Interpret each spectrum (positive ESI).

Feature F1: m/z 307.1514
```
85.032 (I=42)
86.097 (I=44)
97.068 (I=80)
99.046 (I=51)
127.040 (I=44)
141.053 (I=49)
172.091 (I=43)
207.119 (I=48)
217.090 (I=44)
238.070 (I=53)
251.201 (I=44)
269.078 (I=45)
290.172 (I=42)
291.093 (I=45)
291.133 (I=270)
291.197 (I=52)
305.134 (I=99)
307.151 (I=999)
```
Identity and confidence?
By mass alone: 86.097 C5H12N+. Commonly read as 86.097 (leucine or isoleucine immonium), though other structures fit. Candidate ion formulas, none certain: C12H23N2O7+ (31% of fragment height). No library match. Observed at 3.4 min.

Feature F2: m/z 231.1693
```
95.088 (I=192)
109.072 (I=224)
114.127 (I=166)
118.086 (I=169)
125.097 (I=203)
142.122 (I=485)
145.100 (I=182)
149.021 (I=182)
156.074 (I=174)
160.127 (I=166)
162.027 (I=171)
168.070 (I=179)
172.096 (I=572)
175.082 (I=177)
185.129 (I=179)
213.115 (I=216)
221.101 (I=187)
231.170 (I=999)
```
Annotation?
Best ion formula, uncertain: C11H23N2O3+. This spectrum alone may not be enough to confirm it. Some main peaks are unassigned, so the spectrum may be mixed. Observed at 3.4 min.

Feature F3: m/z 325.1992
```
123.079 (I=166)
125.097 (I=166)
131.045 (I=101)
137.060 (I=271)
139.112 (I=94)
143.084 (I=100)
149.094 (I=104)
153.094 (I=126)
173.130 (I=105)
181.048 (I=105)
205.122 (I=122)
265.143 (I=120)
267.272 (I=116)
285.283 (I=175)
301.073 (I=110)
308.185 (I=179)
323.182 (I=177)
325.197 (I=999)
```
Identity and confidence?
By mass alone: 125.097 C8H13O+. No confident formula. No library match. Observed at 3.5 min.

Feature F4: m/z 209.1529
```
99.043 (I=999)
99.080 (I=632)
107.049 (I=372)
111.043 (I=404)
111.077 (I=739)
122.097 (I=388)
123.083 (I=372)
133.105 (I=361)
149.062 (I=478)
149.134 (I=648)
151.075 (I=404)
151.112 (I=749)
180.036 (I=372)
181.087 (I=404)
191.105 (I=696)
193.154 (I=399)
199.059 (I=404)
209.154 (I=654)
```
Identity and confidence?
Best ion formula, uncertain: C13H21O2+. Some main peaks are unassigned, so the spectrum may be mixed. Observed at 3.4 min.

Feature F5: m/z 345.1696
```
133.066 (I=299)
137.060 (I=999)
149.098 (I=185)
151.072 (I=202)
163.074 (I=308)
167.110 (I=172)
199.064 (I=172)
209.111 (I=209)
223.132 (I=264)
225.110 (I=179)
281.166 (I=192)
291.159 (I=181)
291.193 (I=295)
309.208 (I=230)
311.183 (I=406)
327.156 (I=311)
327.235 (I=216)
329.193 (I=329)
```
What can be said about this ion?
C20H25O5+; most likely C20H24O5 as [M+H]+. No structure assigned. Some main peaks are unassigned, so the spectrum may be mixed. Observed at 3.4 min.

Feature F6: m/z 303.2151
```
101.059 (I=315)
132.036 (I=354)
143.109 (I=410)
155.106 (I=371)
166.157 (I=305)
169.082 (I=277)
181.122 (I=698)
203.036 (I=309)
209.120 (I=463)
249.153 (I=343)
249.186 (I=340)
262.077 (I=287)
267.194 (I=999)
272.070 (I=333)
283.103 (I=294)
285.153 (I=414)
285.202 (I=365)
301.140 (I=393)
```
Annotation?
Losses from the precursor: 2 H2O to 267.194. No confident formula. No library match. Observed at 3.5 min.

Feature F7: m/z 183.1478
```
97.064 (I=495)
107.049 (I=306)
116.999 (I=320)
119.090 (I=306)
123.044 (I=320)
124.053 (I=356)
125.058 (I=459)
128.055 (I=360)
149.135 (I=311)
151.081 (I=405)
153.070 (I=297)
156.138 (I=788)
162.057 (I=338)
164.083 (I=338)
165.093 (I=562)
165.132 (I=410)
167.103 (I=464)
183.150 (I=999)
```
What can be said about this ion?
The ion is C10H19N2O+. This scan alone may not settle the call. Some main peaks are unassigned, so the spectrum may be mixed. Observed at 3.5 min.

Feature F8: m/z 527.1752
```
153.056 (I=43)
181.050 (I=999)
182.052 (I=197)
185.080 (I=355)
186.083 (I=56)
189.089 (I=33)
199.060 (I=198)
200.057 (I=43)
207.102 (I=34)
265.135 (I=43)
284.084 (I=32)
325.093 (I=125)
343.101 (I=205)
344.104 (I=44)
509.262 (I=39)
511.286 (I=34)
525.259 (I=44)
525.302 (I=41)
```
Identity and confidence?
Tentatively COc1cc(C(=O)OCC2OC(Oc3cc(OC)c(OC)c(OC)c3)C(O)C(O)C2O)cc(OC)c1O or a related isomer (C24H30O13, [M+H]+). Estimated probability 0.52. Observed at 3.5 min.
Peaks: 181.050 C9H9O4+; 185.080 C9H13O4+; 199.060 C9H11O5+; 325.093 C15H17O8+; 343.101 C15H19O9+
Ranked candidates for C24H30O13 [M+H]+: COc1cc(C(=O)OCC2OC(Oc3cc(OC)c(OC)c(OC)c3)C(O)C(O)C2O)cc(OC)c1O, p=12%; COc1cc(OC)c(OC2OC(COC(=O)c3cc(OC)c(O)c(OC)c3)C(O)C(O)C2O)c(OC)c1 (in silico), p=4%; none of these, p=84%

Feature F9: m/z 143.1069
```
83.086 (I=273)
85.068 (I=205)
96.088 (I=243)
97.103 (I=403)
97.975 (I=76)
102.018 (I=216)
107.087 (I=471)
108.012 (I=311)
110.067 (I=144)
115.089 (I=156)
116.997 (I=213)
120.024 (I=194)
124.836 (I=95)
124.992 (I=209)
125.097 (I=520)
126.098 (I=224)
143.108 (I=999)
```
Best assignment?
The ion is C8H15O2+. Observed at 3.5 min.

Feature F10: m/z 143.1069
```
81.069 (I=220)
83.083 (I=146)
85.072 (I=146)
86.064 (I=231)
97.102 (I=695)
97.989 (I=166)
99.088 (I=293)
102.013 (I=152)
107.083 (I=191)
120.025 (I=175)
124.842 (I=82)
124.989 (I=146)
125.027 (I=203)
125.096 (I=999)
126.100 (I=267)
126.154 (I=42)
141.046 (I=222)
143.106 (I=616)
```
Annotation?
C8H15O2+; most likely C8H14O2 as [M+H]+. No structure assigned. Observed at 3.5 min.

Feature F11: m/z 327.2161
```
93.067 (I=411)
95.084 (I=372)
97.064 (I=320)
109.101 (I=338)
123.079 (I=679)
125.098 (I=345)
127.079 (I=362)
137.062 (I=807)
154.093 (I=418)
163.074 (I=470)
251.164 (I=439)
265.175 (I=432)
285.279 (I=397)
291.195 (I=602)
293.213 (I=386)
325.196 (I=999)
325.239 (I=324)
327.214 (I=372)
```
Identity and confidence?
Best ion formula, uncertain: C18H31O5+. Some main peaks are unassigned, so the spectrum may be mixed. Observed at 3.5 min.

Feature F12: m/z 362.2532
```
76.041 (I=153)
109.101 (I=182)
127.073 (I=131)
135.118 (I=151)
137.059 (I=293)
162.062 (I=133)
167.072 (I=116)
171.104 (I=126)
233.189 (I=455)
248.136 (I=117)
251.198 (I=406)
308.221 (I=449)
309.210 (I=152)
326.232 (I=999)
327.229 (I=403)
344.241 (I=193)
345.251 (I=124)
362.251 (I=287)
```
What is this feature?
Best ion formula, uncertain: C18H36NO6+. Estimated probability 0.63. Observed at 3.4 min.
Peaks: 109.101 C8H13+; 137.059 C8H9O2+; 171.104 C12H13N+•; 233.189 C16H25O+; 308.221 C18H30NO3+ (3 H2O lost); 326.232 C18H32NO4+ (2 H2O lost); 344.241 C18H34NO5+ (H2O lost); 362.251 C18H36NO6+ precursor

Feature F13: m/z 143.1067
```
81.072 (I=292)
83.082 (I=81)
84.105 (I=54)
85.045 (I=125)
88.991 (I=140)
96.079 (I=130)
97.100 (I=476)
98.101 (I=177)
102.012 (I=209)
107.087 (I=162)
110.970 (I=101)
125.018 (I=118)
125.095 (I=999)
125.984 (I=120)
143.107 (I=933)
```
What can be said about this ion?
The ion is C8H15O2+. This scan alone may not settle the call. Observed at 3.5 min.

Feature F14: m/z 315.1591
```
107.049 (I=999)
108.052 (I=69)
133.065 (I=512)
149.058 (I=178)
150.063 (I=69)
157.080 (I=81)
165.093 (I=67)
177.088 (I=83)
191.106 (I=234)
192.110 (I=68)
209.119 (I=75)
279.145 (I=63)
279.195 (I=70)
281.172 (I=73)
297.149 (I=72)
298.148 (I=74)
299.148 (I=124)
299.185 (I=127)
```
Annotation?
Best ion formula, uncertain: C19H23O4+. This scan alone may not settle the call. Estimated probability 0.81. Observed at 3.4 min.
Peaks: 107.049 C7H7O+; 133.065 C9H9O+; 191.106 C12H15O2+; 297.149 C19H21O3+ (H2O lost)

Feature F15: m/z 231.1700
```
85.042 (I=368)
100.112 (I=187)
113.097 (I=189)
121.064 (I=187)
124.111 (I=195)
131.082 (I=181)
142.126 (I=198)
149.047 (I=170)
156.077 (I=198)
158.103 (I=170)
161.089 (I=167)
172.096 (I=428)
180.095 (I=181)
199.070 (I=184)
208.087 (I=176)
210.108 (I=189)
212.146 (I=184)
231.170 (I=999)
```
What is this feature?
Best ion formula, uncertain: C11H23N2O3+. This spectrum alone may not be enough to confirm it. Observed at 3.4 min.

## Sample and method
Source: Homo sapiens
Acquired on: maXis
Material: skin of right hand
Data set: Amazon urbanization skin and environmental samples
Accession: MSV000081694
